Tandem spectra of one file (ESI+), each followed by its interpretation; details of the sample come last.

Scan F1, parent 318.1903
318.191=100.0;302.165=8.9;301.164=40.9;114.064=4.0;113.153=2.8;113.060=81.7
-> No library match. Formula candidates: C15H28NO6+ 0.88. Under C15H28NO6+: assigned ions: 301.164 C15H25O6+, 113.060 C6H9O2+. Mass differences fit NH3 to 301.164. Elutes at 2.3 min.

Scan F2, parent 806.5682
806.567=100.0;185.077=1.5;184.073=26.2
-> Probably PC 38:6, C46H80NO8P, as [M+H]+. Confidence 0.89. Elutes at 2.4 min.

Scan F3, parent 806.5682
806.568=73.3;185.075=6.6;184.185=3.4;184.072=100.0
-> Ion formula C46H81NO8P+; adduct and structure open. Class: Glycerophospholipids. Confidence 0.97. Elutes at 2.4 min.

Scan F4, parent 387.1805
387.184=14.2;121.063=6.6 [C8H9O+];106.074=11.6;105.070=100.0 [C8H9+]
-> [M+H]+ of C22H26O6; best candidate, uncertain: Cc1ccc(C2OC3COC(c4ccc(C)cc4)OC3C(C(O)CO)O2)cc1. A better scan would help confirm this. Confidence 0.60. Elutes at 2.1 min.
Structure candidates for C22H26O6 [M+H]+, most likely first: Cc1ccc(C2OC3COC(c4ccc(C)cc4)OC3C(C(O)CO)O2)cc1 (60%); Cc1ccccc1C1OC2COC(c3ccccc3C)OC2C(C(O)CO)O1 (3%); not listed (37%)

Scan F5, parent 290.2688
290.272=7.4;243.251=24.2;242.246=100.0 [C15H32NO+ loss of CH4O2];229.221=4.8;135.075=5.3;123.075=5.6;122.073=11.6;119.088=14.8;118.085=25.9 [C5H12NO2+];115.960=4.1;109.069=4.0;105.065=5.6;105.031=11.6;101.060=5.2 [C5H9O2+]
-> Tentative composition C16H36NO3+. Confidence 0.52. Elutes at 1.9 min.

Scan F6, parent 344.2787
344.277=100.0 [precursor];313.009=1.9;286.207=6.2;285.206=30.6 [C16H29O4+ loss of C3H9N];237.996=1.8;201.181=1.8;183.173=16.3 [C12H23O+];166.935=2.3;160.968=2.0;144.101=16.2 [C7H14NO2+];113.056=2.4;109.099=7.1;109.063=2.4;107.082=2.1
-> Tentative composition C19H38NO4+. A better scan would help confirm this. Confidence 0.81. Elutes at 2.8 min.

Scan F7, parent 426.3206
374.278=8.7;373.272=24.6 [C24H37O3+ loss of 2 H2O + NH3];357.272=5.1;356.266=31.4;355.413=3.9;355.261=100.0 [C24H35O2+ loss of H9NO3];337.253=8.2 [C24H33O+ loss of H11NO4];319.242=4.3;245.149=4.1;241.195=3.2;227.179=4.3 [C17H23+];199.145=3.3
-> Likely cholic acid, CC(CCC(=O)O)C1CCC2C3C(O)CC4CC(O)CCC4(C)C3CC(O)C12C or a close isomer (C24H40O5, [M+NH4]+). Class: Steroids and steroid derivatives. A better scan would help confirm this. Confidence 0.87. Elutes at 1.8 min.
Structure candidates for C24H40O5 [M+NH4]+, most likely first: cholic acid, CC(CCC(=O)O)C1CCC2C3C(O)CC4CC(O)CCC4(C)C3CC(O)C12C (33%); Muricholic acid, CC(CCC(=O)O)C1CCC2C3C(O)C(O)C4CC(O)CCC4(C)C3CCC12C (14%); 1,3,12-Trihydroxycholan-24-oic acid, CC(CCC(=O)O)C1CCC2C3CCC4CC(O)CC(O)C4(C)C3CC(O)C12C (4%); avicholic acid, CC(CCC(=O)O)C1C(O)CC2C3C(O)CC4CC(O)CCC4(C)C3CCC21C (4%); 6a,12a-Dihydroxylithocholic acid, CC(CCC(=O)O)C1CCC2C3CC(O)C4CC(O)CCC4(C)C3CC(O)C12C (3%); not listed (42%)

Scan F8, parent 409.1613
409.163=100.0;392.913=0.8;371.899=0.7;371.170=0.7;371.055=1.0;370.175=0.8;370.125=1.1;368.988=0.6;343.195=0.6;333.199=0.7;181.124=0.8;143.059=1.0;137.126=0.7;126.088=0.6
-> Ion formula C22H26NaO6+; adduct and structure open. This ion alone may not settle the call. Elutes at 2.1 min.

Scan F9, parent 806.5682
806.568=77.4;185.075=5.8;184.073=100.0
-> Probably PC 38:6, C46H80NO8P, as [M+H]+. Confidence 0.82. Elutes at 2.7 min.

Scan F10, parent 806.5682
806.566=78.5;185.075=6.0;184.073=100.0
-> Ion formula C46H81NO8P+; adduct and structure open. Class: Glycerophospholipids. Confidence 0.97. Elutes at 2.3 min.

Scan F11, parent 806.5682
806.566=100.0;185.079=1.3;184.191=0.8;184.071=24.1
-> Tentative composition C46H81NO8P+. Class: Glycerophospholipids. Confidence 0.64. Elutes at 2.5 min.

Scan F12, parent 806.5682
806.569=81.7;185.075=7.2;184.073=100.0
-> Probably PC 38:6, C46H80NO8P, as [M+H]+. Confidence 0.82. Elutes at 2.6 min.

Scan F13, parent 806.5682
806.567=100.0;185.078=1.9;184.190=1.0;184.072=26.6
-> Ion C46H81NO8P+, likely [M+H]+ of C46H80NO8P; structure open. Class: Glycerophospholipids. Confidence 0.91. Elutes at 3.0 min.

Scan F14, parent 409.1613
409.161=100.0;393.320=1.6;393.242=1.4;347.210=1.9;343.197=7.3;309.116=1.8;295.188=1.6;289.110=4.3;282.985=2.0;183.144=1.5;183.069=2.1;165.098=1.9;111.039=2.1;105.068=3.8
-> Ion formula C22H26NaO6+; adduct and structure open. This ion alone may not settle the call. Elutes at 2.1 min.

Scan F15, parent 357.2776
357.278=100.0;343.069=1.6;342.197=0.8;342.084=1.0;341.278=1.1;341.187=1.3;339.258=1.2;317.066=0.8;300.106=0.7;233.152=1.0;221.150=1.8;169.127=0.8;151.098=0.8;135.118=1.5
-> Tentative composition C24H37O2+. A better scan would help confirm this. Elutes at 2.2 min.

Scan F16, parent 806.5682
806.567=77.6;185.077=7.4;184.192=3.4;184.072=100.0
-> Probably PC 38:6, C46H80NO8P, as [M+H]+. Confidence 0.89. Elutes at 3.1 min.

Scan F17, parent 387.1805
387.179=100.0 [precursor];369.168=2.0 [C22H25O5+ loss of H2O];281.100=3.5 [C14H17O6+];267.121=1.5 [C14H19O5+];121.064=1.2 [C8H9O+];119.047=1.1;106.074=2.8;105.070=24.5 [C8H9+]
-> Ion C22H27O6+, likely [M+H]+ of C22H26O6; structure open. Confidence 0.90. Elutes at 2.0 min.
Structure candidates for C22H26O6 [M+H]+, most likely first: Cc1ccc(C2OC3COC(c4ccc(C)cc4)OC3C(C(O)CO)O2)cc1 (51%); Cc1ccc(C2OCC(C3OC(c4ccc(C)cc4)OC3C(O)CO)O2)cc1 (5%); Cc1ccc(C2OCC(C(O)C(O)C3COC(c4ccc(C)cc4)O3)O2)cc1 (4%); not listed (40%)

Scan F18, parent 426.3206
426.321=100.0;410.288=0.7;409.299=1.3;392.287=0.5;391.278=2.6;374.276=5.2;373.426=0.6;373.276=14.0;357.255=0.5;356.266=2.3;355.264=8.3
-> Ion formula C24H44NO5+; adduct and structure open. A better scan would help confirm this. Elutes at 1.8 min.

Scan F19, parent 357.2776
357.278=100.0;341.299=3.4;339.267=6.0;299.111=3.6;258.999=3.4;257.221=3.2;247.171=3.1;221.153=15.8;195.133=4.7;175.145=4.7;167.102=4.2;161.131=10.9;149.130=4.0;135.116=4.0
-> Tentative composition C24H37O2+. Elutes at 2.2 min.

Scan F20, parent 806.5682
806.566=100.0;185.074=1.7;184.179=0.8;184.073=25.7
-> Ion C46H81NO8P+, likely [M+H]+ of C46H80NO8P; structure open. Class: Glycerophospholipids. Confidence 0.90. Elutes at 3.2 min.

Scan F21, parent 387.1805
121.064=3.7;106.074=15.9;105.070=100.0 [C8H9+]
-> [M+H]+ of C22H26O6; best candidate, uncertain: Cc1ccc(C2OC3COC(c4ccc(C)cc4)OC3C(C(O)CO)O2)cc1. Confidence 0.50. Elutes at 2.1 min.
Structure candidates for C22H26O6 [M+H]+, most likely first: Cc1ccc(C2OC3COC(c4ccc(C)cc4)OC3C(C(O)CO)O2)cc1 (50%); Cc1ccc(C2OCC(C3OC(c4ccc(C)cc4)OC3C(O)CO)O2)cc1 (5%); Cc1ccc(C2OCC(C(O)C(O)C3COC(c4ccc(C)cc4)O3)O2)cc1 (4%); not listed (41%)

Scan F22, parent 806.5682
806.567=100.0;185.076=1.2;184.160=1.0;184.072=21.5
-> Probably PC 38:6, C46H80NO8P, as [M+H]+. Confidence 0.89. Elutes at 2.3 min.

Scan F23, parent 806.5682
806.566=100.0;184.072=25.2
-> Probably PC 38:6, C46H80NO8P, as [M+H]+. Confidence 0.82. Elutes at 2.9 min.

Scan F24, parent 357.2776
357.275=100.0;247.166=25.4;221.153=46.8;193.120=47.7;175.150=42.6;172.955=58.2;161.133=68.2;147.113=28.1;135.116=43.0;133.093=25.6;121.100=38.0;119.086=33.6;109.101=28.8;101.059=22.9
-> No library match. Formula: undetermined. By mass alone: 135.116 C10H15+, 119.086 C9H11+, 109.101 C8H13+. Elutes at 2.2 min.

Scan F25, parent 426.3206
356.264=47.5;355.262=100.0 [C24H35O2+ loss of H9NO3];247.175=9.5;245.149=9.3;215.177=9.4;213.163=27.0 [C16H21+];209.129=9.8;199.143=15.6;185.126=11.8;161.128=10.1;159.116=13.5 [C12H15+];157.098=15.1;147.118=10.4;107.085=12.7 [C8H11+]
-> Likely cholic acid, CC(CCC(=O)O)C1CCC2C3C(O)CC4CC(O)CCC4(C)C3CC(O)C12C or a close isomer (C24H40O5, [M+NH4]+). Class: Steroids and steroid derivatives. A better scan would help confirm this. Confidence 0.86. Elutes at 1.8 min.
Structure candidates for C24H40O5 [M+NH4]+, most likely first: cholic acid, CC(CCC(=O)O)C1CCC2C3C(O)CC4CC(O)CCC4(C)C3CC(O)C12C (33%); Muricholic acid, CC(CCC(=O)O)C1CCC2C3C(O)C(O)C4CC(O)CCC4(C)C3CCC12C (14%); 1,3,12-Trihydroxycholan-24-oic acid, CC(CCC(=O)O)C1CCC2C3CCC4CC(O)CC(O)C4(C)C3CC(O)C12C (4%); avicholic acid, CC(CCC(=O)O)C1C(O)CC2C3C(O)CC4CC(O)CCC4(C)C3CCC21C (4%); 6a,12a-Dihydroxylithocholic acid, CC(CCC(=O)O)C1CCC2C3CC(O)C4CC(O)CCC4(C)C3CC(O)C12C (3%); not listed (42%)

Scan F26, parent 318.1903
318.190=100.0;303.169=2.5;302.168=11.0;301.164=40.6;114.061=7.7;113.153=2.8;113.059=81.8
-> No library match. Formula candidates: C15H28NO6+ 0.77. Under C15H28NO6+: assigned ions: 301.164 C15H25O6+, 113.059 C6H9O2+. Mass differences fit NH3 to 301.164. Elutes at 2.5 min.

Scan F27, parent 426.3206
426.320=31.7 [precursor];392.283=3.2;391.285=10.6 [C24H39O4+ loss of H2O + NH3];375.285=5.0;374.276=32.1;373.273=100.0 [C24H37O3+ loss of 2 H2O + NH3];357.265=5.5;356.266=21.8;355.262=87.9 [C24H35O2+ loss of H9NO3];337.256=5.1
-> cholic acid, CC(CCC(=O)O)C1CCC2C3C(O)CC4CC(O)CCC4(C)C3CC(O)C12C or a close isomer (C24H40O5, [M+NH4]+). Class: Steroids and steroid derivatives. A better scan would help confirm this. Confidence 0.93. Elutes at 1.8 min.
Structure candidates for C24H40O5 [M+NH4]+, most likely first: cholic acid, CC(CCC(=O)O)C1CCC2C3C(O)CC4CC(O)CCC4(C)C3CC(O)C12C (41%); Muricholic acid, CC(CCC(=O)O)C1CCC2C3C(O)C(O)C4CC(O)CCC4(C)C3CCC12C (9%); CC(CCC(=O)O)C1C(O)CC2C3C(O)CC4CCCCC4(C)C3CC(O)C21C (6%); CC(CCC(=O)O)C1CC(O)C2C3CCC4CC(O)CCC4(C)C3C(O)CC12C (4%); 1,3,12-Trihydroxycholan-24-oic acid, CC(CCC(=O)O)C1CCC2C3CCC4CC(O)CC(O)C4(C)C3CC(O)C12C (4%); not listed (36%)

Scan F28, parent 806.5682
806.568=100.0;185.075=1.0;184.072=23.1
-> Ion C46H81NO8P+, likely [M+H]+ of C46H80NO8P; structure open. Class: Glycerophospholipids. Confidence 0.92. Elutes at 3.5 min.

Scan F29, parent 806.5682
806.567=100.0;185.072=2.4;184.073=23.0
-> Probably PC 38:6, C46H80NO8P, as [M+H]+. Confidence 0.89. Elutes at 2.8 min.

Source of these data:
Species: Homo sapiens
Mass spectrometer: 6520 Quadrupole Time-of-Flight LC/MS
Study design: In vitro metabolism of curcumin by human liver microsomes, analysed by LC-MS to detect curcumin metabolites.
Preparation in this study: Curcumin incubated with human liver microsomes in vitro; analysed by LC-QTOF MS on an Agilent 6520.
Setting: in vitro incubation
Treatment: curcumin
Material: human liver microsomes
Dataset: curcumin metabolite by human liver microsomes in vitro
Keywords: curcumin, metabolite
